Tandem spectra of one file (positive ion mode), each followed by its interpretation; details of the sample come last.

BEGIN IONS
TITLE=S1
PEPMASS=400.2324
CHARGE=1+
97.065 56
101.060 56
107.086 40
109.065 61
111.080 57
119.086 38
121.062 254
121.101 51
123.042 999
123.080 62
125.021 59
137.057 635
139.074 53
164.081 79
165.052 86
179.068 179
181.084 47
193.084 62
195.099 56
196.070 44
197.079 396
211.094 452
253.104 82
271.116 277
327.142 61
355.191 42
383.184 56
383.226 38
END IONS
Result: By mass alone: 121.101 C9H13+, 111.080 C7H11O+, 109.065 C7H9O+, 101.060 C5H9O2+, 97.065 C6H9O+. Eluted at 458 s.

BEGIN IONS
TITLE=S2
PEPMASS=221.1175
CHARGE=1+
85.029 999 C4H5O2+ loss of C9H12O
90.977 684
93.070 110 C7H9+ loss of C6H8O3
95.086 124 C7H11+ loss of C6H6O3
105.070 147 C8H9+ loss of C5H8O3
107.086 111 C8H11+ loss of C5H6O3
119.085 146 C9H11+ loss of C4H6O3
121.065 95 C8H9O+ loss of C5H8O2
121.101 95 C9H13+ loss of C4H4O3
123.080 113
125.060 68 C7H9O2+ loss of C6H8O
133.101 168 C10H13+ loss of C3H4O3
135.080 115 C9H11O+ loss of C4H6O2
137.096 258 C9H13O+ loss of C4H4O2
147.117 149 C11H15+ loss of C2H2O3
157.018 95
161.096 626 C11H13O+ loss of C2H4O2
161.132 110
163.075 153 C10H11O2+ loss of C3H6O
163.112 119 C11H15O+ loss of C2H2O2
165.055 69 C9H9O3+ loss of C4H8
175.028 95
175.112 168 C12H15O+ loss of CH2O2
175.148 88
179.107 304 C11H15O2+ loss of C2H2O
203.107 153 C13H15O2+ loss of H2O
203.143 124
221.116 424 precursor
END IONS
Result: Likely formula C13H16O3 ([M+H]+, ion C13H17O3+). Confidence 0.71. Eluted at 492 s.

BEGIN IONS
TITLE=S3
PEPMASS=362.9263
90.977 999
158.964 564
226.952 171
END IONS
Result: Probably not a sample metabolite as such: salt cluster ion, C5H5O10Na6+. Confidence 0.94. Eluted at 715 s.

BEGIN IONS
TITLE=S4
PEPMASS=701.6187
81.070 35
83.085 43 C6H11+
95.086 61 C7H11+
105.070 421 C8H9+
109.101 55 C8H13+
117.070 273 C9H9+
123.041 177
131.086 356 C10H11+
137.057 80
143.086 58 C11H11+
145.101 133 C11H13+
159.117 36
173.132 46 C13H17+
181.084 54
187.148 58 C14H19+
193.084 35
195.099 33
197.079 47
201.164 39
209.079 46
267.118 33
323.146 32
349.289 31
355.299 124
367.301 47 C26H39O+
384.326 999 C26H42NO+
401.353 754 C26H45N2O+
665.598 620 C44H77N2O2+ loss of 2 H2O
END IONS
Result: [M+H]+ of C44H80N2O4; a weak lead is CCCCCCC(O)CCCCCCCCCCC(=O)NCc1cccc(CNC(=O)CCCCCCCCCCC(O)CCCCCC)c1 or something close to it. Confidence 0.52. Eluted at 729 s.
Possible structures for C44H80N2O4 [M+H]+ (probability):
0.52 CCCCCCC(O)CCCCCCCCCCC(=O)NCc1cccc(CNC(=O)CCCCCCCCCCC(O)CCCCCC)c1
0.48 something else

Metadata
Source given for the study: environmental samples
Acquired on: Q Exactive
Sample: material: seawater dissolved organic matter extract; setting: dark incubation experiment; extract: PPL solid-phase extraction, methanol eluate
Study: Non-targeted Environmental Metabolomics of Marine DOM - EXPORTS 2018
